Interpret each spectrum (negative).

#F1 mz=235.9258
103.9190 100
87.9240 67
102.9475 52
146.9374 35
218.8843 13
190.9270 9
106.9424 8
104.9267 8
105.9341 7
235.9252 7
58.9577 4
Likely inorganic or metal-containing ion. RT = 1.1 min Energy setting: 40.

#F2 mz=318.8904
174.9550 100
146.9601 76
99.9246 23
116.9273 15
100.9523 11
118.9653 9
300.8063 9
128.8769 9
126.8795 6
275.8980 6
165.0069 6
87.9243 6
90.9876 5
Likely inorganic or metal-containing ion. RT = 1.1 min Energy setting: 40.

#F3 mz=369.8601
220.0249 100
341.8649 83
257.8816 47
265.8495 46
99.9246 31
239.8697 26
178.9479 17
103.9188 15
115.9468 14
Likely inorganic or metal-containing ion. RT = 1.1 min Energy setting: 40.

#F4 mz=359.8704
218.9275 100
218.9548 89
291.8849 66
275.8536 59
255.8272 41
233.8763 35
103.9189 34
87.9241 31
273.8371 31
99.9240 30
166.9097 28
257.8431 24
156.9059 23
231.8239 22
Likely inorganic or metal-containing ion. RT = 1.1 min Energy setting: 40.

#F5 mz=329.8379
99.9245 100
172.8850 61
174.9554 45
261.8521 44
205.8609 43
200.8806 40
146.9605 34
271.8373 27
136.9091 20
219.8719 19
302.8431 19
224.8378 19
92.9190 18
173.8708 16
Likely inorganic or metal-containing ion. RT = 1.1 min Energy setting: 40.

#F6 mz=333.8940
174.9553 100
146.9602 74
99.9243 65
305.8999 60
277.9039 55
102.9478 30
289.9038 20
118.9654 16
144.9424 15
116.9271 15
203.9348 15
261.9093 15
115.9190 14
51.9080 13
Likely inorganic or metal-containing ion. RT = 1.1 min Energy setting: 40.

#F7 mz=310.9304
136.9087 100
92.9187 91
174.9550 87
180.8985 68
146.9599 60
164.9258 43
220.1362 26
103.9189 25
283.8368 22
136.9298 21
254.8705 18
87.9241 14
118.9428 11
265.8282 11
Likely inorganic or metal-containing ion. The spectrum may be mixed. RT = 1.1 min Energy setting: 40.

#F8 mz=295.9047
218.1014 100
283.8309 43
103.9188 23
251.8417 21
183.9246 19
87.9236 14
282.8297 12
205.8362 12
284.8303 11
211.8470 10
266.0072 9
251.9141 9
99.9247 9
Likely inorganic or metal-containing ion. The spectrum may be mixed. RT = 1.1 min Energy setting: 40.

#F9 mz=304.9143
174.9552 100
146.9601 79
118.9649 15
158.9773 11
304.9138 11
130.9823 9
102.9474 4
Likely inorganic or metal-containing ion. RT = 1.1 min Energy setting: 40.

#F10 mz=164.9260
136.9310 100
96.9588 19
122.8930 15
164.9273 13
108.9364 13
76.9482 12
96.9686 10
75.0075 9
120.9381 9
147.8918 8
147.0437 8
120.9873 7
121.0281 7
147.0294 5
Likely inorganic or metal-containing ion. The spectrum may be mixed. RT = 1.1 min Energy setting: 40.

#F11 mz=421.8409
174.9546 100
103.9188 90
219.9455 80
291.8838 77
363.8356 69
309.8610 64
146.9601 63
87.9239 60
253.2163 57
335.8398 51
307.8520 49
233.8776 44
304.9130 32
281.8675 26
Likely inorganic or metal-containing ion. RT = 1.1 min Energy setting: 40.

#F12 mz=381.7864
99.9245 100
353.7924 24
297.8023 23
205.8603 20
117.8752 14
Likely inorganic or metal-containing ion. RT = 1.1 min Energy setting: 40.

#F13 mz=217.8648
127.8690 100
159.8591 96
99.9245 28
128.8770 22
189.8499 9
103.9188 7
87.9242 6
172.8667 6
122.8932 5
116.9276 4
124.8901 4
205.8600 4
Likely inorganic or metal-containing ion. RT = 1.1 min Energy setting: 40.

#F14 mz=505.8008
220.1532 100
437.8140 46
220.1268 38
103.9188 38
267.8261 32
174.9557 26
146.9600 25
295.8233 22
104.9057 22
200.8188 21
Likely inorganic or metal-containing ion. RT = 1.1 min Energy setting: 40.

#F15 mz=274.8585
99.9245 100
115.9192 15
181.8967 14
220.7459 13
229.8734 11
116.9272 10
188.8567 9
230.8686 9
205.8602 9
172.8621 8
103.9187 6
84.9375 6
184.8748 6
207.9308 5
Likely inorganic or metal-containing ion. RT = 1.1 min Energy setting: 40.

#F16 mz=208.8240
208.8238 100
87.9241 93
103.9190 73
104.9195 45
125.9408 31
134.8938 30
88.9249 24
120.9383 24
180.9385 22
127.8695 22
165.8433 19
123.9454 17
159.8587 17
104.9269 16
Likely inorganic or metal-containing ion. The spectrum may be mixed. RT = 1.1 min Energy setting: 40.

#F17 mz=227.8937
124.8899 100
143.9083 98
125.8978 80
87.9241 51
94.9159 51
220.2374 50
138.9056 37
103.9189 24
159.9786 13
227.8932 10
Likely inorganic or metal-containing ion. RT = 1.1 min Energy setting: 40.

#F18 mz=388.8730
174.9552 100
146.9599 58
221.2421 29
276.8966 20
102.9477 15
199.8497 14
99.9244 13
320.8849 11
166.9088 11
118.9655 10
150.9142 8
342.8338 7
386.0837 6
Likely inorganic or metal-containing ion. RT = 1.1 min Energy setting: 40.

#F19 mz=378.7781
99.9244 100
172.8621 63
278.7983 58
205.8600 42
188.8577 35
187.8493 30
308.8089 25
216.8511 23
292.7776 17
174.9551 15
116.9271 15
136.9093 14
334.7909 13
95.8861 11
Likely inorganic or metal-containing ion. RT = 1.1 min Energy setting: 40.

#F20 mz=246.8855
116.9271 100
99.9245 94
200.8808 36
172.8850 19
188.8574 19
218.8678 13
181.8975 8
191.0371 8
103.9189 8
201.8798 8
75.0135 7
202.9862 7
Likely inorganic or metal-containing ion. RT = 1.1 min Energy setting: 40.

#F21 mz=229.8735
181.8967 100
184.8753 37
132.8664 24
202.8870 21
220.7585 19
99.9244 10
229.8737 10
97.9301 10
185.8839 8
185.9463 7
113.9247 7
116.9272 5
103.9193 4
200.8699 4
Likely inorganic or metal-containing ion. RT = 1.1 min Energy setting: 40.

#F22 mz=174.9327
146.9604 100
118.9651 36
Likely inorganic or metal-containing ion. The spectrum may be mixed. RT = 1.1 min Energy setting: 40.

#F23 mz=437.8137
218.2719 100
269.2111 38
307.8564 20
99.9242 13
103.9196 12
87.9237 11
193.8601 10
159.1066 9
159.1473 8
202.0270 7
Likely inorganic or metal-containing ion. A better scan would help confirm this. RT = 1.1 min Energy setting: 40.

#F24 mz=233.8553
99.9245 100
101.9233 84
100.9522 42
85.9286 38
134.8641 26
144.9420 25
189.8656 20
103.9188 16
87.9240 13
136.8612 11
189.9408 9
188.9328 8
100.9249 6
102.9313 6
Likely inorganic or metal-containing ion. The spectrum may be mixed. RT = 1.1 min Energy setting: 40.

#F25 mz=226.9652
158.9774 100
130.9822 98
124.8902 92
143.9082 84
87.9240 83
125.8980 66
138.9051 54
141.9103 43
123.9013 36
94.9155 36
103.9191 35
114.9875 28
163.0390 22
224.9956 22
Likely inorganic or metal-containing ion. The spectrum may be mixed. RT = 1.1 min Energy setting: 40.

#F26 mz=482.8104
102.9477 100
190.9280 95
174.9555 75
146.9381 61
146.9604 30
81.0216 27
Likely inorganic or metal-containing ion. The spectrum may be mixed. RT = 1.1 min Energy setting: 40.

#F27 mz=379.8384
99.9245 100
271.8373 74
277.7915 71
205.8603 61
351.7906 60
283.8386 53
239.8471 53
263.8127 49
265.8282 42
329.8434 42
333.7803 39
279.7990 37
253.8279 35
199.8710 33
Likely inorganic or metal-containing ion. The spectrum may be mixed. RT = 1.1 min Energy setting: 40.

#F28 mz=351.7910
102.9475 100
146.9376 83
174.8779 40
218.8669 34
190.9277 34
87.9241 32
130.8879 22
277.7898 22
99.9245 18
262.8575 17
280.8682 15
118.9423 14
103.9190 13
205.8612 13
Likely inorganic or metal-containing ion. The spectrum may be mixed. RT = 1.1 min Energy setting: 40.

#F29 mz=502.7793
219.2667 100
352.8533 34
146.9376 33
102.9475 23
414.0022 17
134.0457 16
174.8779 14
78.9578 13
Likely inorganic or metal-containing ion. A better scan would help confirm this. The spectrum may be mixed. RT = 1.1 min Energy setting: 40.

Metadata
Sample origin: Edwardsiella tarda
Acquired on: Agilent 6470A
Sample: strain: ATCC 15947; treatment: control (no arginine); material: Bacterial cells; time: 5 h; medium: M9 minimal medium; sample source: Wild-type
Project: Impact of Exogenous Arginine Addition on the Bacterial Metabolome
